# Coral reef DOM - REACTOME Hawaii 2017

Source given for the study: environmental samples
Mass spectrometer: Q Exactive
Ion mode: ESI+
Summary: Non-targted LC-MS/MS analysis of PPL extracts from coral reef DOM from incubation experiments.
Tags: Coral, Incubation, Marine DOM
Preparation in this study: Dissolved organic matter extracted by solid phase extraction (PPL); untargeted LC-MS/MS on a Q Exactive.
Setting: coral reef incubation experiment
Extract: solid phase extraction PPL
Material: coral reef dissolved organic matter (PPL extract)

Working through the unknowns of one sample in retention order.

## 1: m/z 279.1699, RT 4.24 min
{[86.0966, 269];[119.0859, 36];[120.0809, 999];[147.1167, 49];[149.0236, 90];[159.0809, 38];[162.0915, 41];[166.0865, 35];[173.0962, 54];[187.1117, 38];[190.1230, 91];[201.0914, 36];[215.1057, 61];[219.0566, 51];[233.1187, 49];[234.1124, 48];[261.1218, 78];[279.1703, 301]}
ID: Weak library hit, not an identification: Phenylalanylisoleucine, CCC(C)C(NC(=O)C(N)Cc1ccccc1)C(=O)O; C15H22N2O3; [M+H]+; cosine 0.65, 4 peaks. No formula scored well. Small ions: 120.0809 C8H10N+, 86.0966 C5H12N+. Commonly read as 120.0809 (phenylalanine immonium), 86.0966 (leucine or isoleucine immonium), though other structures fit.

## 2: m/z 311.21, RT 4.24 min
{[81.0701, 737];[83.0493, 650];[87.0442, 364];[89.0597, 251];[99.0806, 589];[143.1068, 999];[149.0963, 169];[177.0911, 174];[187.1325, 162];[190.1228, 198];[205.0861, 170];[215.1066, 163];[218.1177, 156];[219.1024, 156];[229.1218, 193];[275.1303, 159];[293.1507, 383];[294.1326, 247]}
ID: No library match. No formula scored well. Small ions: 149.0963 C10H13O+, 99.0806 C6H11O+, 89.0597 C4H9O2+, 87.0442 C4H7O2+, 83.0493 C5H7O+, 81.0701 C6H9+. Commonly read as 89.0597 (polyethylene glycol unit), though other structures fit.

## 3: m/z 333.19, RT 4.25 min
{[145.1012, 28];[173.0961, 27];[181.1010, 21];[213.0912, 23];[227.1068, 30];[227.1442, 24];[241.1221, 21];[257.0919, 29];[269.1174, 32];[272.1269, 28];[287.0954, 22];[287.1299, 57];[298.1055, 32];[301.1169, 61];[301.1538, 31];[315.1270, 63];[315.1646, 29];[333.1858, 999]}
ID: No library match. No formula scored well. Small ions: 145.1012 C11H13+.
